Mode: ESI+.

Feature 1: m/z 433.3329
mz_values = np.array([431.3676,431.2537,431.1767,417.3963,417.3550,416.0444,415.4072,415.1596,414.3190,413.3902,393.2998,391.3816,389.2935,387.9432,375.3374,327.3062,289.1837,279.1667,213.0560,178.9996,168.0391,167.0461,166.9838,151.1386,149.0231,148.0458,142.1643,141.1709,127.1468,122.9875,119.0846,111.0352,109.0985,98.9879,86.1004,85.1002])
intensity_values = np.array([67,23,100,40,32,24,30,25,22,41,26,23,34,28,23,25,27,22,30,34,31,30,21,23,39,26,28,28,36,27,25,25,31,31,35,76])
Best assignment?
Ion formula probably C27H45O4+. Much of the strong signal is not assigned to this ion. Elutes at 521 s.

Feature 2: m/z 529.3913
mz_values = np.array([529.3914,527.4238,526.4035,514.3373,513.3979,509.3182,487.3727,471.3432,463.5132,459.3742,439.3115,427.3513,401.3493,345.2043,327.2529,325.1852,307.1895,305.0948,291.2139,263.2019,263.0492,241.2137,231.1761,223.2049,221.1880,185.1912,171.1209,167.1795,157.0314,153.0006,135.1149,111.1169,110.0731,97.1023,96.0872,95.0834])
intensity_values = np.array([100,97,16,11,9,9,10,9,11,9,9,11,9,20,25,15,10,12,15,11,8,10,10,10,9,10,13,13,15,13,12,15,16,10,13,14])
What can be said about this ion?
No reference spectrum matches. No confident formula. By mass alone: 167.1795 C12H23+, 111.1169 C8H15+. Elutes at 521 s.

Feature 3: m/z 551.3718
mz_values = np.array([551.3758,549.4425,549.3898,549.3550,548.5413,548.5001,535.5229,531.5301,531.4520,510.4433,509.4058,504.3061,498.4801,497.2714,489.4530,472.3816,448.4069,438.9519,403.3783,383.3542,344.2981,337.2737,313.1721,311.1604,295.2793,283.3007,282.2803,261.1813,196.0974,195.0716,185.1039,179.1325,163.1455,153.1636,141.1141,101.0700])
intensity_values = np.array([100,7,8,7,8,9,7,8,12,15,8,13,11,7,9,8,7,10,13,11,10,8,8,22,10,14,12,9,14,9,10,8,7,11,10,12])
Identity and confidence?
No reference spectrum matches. No confident formula. By mass alone: 153.1636 C11H21+, 101.0700 C4H9N2O+. Elutes at 523 s.

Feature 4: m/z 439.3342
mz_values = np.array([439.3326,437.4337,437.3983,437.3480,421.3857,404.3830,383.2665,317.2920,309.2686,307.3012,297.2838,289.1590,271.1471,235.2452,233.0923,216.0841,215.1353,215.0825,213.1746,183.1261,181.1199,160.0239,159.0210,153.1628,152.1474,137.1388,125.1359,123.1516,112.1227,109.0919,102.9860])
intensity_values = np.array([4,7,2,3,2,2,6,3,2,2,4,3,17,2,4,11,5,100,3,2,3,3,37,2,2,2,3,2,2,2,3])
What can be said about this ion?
Ion formula probably C26H48O3P+. A better scan would help confirm this. Elutes at 527 s.
Assigned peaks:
- 439.3326 = C26H48O3P+ precursor
- 271.1471 = C14H24O3P+
- 215.0825 = C10H16O3P+
- 159.0210 = C6H8O3P+

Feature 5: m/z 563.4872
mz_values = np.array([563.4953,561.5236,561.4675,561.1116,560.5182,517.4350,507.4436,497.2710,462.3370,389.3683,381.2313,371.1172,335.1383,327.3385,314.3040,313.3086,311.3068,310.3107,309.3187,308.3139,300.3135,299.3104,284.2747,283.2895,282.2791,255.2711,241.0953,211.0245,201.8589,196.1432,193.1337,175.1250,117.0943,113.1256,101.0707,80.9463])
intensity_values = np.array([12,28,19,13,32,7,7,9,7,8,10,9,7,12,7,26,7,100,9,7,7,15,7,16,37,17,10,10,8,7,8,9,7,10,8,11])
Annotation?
Ion formula C32H67O7+; adduct and structure open. A better scan would help confirm this. Elutes at 529 s.

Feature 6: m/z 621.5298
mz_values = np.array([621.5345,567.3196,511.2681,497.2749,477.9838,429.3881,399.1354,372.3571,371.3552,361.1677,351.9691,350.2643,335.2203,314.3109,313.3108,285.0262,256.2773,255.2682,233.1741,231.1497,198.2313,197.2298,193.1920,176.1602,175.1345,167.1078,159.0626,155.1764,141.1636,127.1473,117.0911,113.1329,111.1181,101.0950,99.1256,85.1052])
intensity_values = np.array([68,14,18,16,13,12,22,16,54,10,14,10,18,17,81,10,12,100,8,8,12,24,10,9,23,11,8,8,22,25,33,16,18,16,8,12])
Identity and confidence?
Ion formula probably C35H73O8+. A better scan would help confirm this. Elutes at 534 s.

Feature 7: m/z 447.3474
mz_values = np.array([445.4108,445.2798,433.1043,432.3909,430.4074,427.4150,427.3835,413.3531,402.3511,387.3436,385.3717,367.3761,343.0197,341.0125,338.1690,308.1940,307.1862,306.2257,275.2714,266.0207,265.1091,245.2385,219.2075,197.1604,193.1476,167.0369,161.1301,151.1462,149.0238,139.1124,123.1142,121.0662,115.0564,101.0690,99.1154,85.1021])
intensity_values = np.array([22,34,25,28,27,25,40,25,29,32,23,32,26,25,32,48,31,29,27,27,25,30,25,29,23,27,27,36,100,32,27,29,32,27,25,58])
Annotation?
Ion formula C28H47O4+; adduct and structure open. Much of the strong signal is not assigned to this ion. Elutes at 534 s.

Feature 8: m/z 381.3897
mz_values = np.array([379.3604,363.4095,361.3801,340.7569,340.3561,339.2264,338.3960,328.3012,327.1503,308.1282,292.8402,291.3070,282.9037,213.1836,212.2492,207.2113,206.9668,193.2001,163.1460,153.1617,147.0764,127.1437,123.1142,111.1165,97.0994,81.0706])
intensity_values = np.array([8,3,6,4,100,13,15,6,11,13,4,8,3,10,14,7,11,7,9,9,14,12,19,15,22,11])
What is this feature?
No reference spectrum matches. No confident formula. By mass alone: 111.1165 C8H15+, 81.0706 C6H9+. Elutes at 534 s.

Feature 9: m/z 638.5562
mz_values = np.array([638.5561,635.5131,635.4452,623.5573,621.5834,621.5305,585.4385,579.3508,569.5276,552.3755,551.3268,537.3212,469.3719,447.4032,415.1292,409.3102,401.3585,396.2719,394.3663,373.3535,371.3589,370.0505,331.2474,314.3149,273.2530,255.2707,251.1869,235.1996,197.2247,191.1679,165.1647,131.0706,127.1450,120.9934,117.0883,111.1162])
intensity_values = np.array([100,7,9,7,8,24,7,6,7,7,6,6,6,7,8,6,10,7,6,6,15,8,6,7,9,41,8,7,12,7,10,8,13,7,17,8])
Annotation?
Ion formula probably C35H76NO8+. Another ion of the same compound would help confirm this. Elutes at 536 s.

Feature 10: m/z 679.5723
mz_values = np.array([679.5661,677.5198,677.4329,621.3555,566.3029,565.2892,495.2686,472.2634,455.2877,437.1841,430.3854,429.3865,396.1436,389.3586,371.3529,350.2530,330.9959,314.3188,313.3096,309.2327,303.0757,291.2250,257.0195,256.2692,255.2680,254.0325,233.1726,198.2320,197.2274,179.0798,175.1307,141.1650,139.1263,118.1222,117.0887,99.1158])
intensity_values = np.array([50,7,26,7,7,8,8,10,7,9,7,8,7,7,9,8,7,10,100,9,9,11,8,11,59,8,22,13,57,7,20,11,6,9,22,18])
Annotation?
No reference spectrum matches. No confident formula. By mass alone: 118.1222 C6H16NO+, 99.1158 C7H15+. Elutes at 545 s.

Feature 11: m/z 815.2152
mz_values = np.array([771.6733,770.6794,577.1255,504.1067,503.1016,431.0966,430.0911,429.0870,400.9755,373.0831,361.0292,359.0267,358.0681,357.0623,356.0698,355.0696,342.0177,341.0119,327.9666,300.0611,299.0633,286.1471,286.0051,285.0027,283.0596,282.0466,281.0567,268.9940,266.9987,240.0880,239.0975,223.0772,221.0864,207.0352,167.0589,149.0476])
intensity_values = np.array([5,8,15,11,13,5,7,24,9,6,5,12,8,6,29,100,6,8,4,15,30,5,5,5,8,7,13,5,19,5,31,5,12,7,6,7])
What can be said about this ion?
Reads as siloxane background ion. Elutes at 550 s.

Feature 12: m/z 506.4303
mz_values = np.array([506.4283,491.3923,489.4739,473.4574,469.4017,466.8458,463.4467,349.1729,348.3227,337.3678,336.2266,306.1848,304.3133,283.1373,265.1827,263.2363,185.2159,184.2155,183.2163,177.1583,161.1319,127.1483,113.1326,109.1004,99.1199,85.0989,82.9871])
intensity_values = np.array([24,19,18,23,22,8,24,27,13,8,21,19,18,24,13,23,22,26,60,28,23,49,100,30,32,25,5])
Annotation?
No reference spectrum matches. No confident formula. By mass alone: 161.1319 C12H17+, 127.1483 C9H19+, 113.1326 C8H17+. Elutes at 558 s.

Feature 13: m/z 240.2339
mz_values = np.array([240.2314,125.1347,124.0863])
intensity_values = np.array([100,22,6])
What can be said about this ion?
Ion formula probably C15H30NO+. A better scan would help confirm this. Elutes at 579 s.

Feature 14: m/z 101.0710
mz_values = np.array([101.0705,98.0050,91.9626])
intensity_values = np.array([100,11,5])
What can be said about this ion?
Ion C4H9N2O+, likely [M+H]+ of C4H8N2O; structure open. Elutes at 599 s.

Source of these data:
Source: Homo sapiens
MS platform: maXis
Material: saliva
Dentition stage: Mixed
Extract: methanol-water (4:1)
Method: C18 reverse phase, ESI positive, maXis
Clinical group: healthy, caries free
Dataset: Children Saliva
